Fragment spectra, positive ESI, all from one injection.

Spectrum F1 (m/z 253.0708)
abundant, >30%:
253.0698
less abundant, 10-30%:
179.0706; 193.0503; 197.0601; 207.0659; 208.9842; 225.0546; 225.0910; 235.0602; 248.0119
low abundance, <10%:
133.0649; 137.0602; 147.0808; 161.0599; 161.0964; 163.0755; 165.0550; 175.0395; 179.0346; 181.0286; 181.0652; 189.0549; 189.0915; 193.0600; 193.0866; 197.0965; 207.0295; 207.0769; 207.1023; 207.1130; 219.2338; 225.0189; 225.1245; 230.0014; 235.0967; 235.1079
Precursor loses H2O to 235.0602, CH2O2 to 207.0659, C2H4O2 to 193.0503, C2H2O3 to 179.0706. Formula: undetermined. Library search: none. Retention 3.8 min.

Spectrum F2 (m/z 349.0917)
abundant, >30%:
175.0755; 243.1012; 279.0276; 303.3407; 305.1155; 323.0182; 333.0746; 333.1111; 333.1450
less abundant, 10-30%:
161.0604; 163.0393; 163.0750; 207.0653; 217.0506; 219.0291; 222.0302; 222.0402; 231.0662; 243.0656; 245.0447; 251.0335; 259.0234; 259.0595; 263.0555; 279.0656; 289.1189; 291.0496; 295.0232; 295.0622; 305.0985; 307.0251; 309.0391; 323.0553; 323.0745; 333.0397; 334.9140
Precursor loses 3 H2O to 295.0622, C5H8O4 to 217.0506. Best ion formula, uncertain: C17H17O8+. Some main peaks are unassigned, so the spectrum may be mixed. Retention 3.8 min.

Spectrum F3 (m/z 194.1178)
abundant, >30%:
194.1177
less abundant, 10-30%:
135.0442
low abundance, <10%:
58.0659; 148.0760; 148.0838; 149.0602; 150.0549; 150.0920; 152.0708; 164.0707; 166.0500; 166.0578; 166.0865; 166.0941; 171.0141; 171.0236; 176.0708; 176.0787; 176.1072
Precursor loses C2H4 to 166.0865, C3H9N to 135.0442. [M]+ of C11H16NO2; a weak lead is (4-carboxyphenyl)methyl-trimethylazanium, C[N+](C)(C)Cc1ccc(C(=O)O)cc1 or something close to it. (p = 0.51). Retention 3.8 min.
Ranked candidates for C11H16NO2 [M]+: (4-carboxyphenyl)methyl-trimethylazanium, C[N+](C)(C)Cc1ccc(C(=O)O)cc1, p=0.33 | (3-carboxyphenyl)methyl-trimethylazanium, C[N+](C)(C)Cc1cccc(C(=O)O)c1, p=0.06 | something else, p=0.61

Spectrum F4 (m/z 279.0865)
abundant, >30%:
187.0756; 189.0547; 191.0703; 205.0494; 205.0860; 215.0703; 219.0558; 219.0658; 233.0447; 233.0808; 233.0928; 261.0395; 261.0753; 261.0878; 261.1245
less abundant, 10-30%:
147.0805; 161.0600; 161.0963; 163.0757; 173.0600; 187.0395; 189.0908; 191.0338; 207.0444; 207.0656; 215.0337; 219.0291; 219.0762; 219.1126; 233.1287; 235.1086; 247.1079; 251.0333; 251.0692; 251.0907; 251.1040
Precursor loses C2H6O to 233.0447, C2H4O2 to 219.0658, CH2O2 + H2O to 215.0703, C2H2O3 to 205.0860. Formula: undetermined. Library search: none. Retention 3.9 min.

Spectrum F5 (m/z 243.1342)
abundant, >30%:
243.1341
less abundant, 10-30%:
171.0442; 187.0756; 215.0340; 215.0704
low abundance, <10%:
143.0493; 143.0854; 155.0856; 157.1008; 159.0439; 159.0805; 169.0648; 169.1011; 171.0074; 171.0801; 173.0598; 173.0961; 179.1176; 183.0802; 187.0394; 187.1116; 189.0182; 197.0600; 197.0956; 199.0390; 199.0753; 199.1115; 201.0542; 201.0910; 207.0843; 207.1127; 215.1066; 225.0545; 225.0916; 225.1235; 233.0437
Precursor loses H2O to 225.1235. Best ion formula, uncertain: C11H19N2O4+. Another ion of the same compound would help confirm this. Retention 4.0 min.

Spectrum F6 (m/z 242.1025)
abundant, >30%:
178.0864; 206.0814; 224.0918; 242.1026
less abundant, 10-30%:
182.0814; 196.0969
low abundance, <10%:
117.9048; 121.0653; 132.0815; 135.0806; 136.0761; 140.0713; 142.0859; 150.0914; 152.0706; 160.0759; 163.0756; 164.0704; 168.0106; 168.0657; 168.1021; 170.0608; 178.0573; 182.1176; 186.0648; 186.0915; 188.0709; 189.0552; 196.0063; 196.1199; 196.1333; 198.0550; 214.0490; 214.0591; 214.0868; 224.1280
Precursor loses H2O to 224.0918, 2 H2O to 206.0814, CH2O2 to 196.0969, CH2O2 + H2O to 178.0864. C11H16NO5+; most likely C11H15NO5 as [M+H]+. No structure assigned. (p = 0.82). Retention 4.1 min.

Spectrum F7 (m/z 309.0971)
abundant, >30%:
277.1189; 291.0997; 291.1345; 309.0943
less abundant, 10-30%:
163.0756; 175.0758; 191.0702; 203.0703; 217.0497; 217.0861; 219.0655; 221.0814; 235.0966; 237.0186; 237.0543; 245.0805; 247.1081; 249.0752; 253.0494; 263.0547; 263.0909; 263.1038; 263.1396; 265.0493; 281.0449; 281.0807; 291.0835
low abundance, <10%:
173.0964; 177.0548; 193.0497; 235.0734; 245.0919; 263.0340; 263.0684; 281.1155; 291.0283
Precursor loses C2H2O3 to 235.0966, C5H8O4 to 177.0548. Best ion formula, uncertain: C15H17O7+. Retention 4.1 min.

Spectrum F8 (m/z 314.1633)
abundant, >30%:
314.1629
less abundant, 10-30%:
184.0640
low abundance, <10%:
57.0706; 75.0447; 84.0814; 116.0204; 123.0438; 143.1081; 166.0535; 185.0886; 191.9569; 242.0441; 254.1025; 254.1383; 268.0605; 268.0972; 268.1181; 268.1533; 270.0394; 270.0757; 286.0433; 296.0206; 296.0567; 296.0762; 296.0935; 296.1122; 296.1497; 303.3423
Low-mass fragments fit 84.0814 C5H10N+, 75.0447 C3H7O2+. Formula: undetermined. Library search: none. Retention 4.2 min.

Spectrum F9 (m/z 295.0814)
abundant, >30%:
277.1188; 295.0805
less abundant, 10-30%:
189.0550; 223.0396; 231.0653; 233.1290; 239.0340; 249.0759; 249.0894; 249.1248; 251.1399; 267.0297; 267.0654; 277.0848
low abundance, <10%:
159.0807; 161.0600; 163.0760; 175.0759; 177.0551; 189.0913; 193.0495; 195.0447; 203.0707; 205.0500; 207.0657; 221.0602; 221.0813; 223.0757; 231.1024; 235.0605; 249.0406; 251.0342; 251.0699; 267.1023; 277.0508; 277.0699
Precursor loses CH2O2 to 249.0759, C2H4O2 to 235.0605, CH2O2 + H2O to 231.0653, C2H2O3 to 221.0813. Formula: undetermined. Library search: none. Retention 4.2 min.

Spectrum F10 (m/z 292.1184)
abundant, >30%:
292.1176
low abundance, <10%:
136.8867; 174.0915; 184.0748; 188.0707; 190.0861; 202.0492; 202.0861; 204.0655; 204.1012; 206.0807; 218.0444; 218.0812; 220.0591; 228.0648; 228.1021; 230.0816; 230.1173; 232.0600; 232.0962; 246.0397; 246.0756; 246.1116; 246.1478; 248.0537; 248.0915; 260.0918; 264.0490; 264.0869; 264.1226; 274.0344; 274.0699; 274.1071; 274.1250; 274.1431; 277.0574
Precursor loses CH2O2 + H2O to 228.1021. Best ion formula, uncertain: C15H18NO5+. Retention 4.2 min.

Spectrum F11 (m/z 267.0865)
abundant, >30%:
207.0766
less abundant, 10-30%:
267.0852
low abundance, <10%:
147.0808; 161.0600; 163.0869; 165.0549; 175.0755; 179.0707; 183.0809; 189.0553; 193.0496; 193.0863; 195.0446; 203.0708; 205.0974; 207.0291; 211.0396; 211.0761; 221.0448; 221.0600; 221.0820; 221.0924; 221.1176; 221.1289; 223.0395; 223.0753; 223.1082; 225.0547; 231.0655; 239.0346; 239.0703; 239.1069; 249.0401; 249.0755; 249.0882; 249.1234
Best ion formula, uncertain: C13H15O6+. This scan alone may not settle the call. Retention 4.2 min.

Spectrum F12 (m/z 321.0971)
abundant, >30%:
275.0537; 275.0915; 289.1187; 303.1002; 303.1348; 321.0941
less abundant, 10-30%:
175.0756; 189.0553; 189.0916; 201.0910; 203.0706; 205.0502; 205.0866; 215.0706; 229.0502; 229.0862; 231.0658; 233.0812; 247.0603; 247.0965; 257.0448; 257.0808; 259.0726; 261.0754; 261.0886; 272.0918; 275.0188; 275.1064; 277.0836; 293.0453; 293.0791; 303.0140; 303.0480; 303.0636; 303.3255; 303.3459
Precursor loses C5H8O4 to 189.0553. Best ion formula, uncertain: C16H17O7+. Retention 4.3 min.

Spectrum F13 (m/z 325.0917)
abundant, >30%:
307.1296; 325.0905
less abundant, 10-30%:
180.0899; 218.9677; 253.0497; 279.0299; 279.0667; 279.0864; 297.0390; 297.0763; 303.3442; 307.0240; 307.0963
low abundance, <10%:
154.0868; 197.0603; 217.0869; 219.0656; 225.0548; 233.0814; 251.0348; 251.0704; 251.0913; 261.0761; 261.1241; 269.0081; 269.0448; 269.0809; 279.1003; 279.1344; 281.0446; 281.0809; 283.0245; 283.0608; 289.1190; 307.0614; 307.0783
Precursor loses CH2O2 to 279.0864, CH2O2 + H2O to 261.0761. Low-mass fragments fit 154.0868 C8H12NO2+. Formula: undetermined. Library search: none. Retention 4.3 min.

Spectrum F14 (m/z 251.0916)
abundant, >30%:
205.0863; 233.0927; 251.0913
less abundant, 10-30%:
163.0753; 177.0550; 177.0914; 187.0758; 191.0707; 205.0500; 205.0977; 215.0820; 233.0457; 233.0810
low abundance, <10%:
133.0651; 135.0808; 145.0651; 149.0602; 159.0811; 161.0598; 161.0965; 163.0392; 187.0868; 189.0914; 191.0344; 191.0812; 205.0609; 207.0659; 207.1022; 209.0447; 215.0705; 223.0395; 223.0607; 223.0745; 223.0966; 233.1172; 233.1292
Precursor loses H2O to 233.0810, CH2O2 to 205.0863, C2H6O to 205.0500, C2H4O2 to 191.0707. Ion formula C13H15O5+; adduct and structure open. (p = 0.99). Retention 4.4 min.
Ranked candidates for C13H14O5 [M+H]+: Citrinin, CC1=C2C(=COC(C)C2C)C(=O)C(C(=O)O)=C1O, p=0.24 | CC1Cc2c(c(O)c3c(c2C(=O)O)OC(C)C3)O1, p=0.04 | something else, p=0.72

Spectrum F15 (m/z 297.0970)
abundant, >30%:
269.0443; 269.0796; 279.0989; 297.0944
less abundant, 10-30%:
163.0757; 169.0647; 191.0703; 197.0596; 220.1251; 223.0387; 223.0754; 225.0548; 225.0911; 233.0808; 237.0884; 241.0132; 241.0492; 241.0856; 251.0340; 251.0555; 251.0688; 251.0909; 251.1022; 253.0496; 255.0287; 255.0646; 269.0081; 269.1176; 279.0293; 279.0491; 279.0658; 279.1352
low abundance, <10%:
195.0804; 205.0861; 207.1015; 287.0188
Precursor loses C2H6O to 251.0555. Ion formula C14H17O7+; adduct and structure open. Another ion of the same compound would help confirm this. Retention 4.4 min.

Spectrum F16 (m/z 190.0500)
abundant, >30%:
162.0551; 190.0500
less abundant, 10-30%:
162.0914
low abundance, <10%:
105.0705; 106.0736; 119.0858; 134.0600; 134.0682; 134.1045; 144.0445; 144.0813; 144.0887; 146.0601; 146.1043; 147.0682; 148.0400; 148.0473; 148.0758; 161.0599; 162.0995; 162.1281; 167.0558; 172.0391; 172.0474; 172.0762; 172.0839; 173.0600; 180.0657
Precursor loses CO to 162.0551. Best ion formula, uncertain: C10H8NO3+. This spectrum alone may not be enough to confirm it. (p = 0.79). Retention 4.5 min.
Ranked candidates for C10H7NO3 [M+H]+: Kynurenic acid, O=C(O)c1cc(=O)c2ccccc2[nH]1, p=0.20 | 8-hydroxy-2-quinolinecarboxylic acid, O=C(O)c1ccc2cccc(O)c2n1, p=0.04 | something else, p=0.76

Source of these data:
Acquired on: Orbitrap QExactive HF
Preparation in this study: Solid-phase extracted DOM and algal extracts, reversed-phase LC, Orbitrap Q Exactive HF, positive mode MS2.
Material: Suwannee River NOM reference standard
Run type: standard
Project: DOM Interlab-LCMS 2021 - lab15
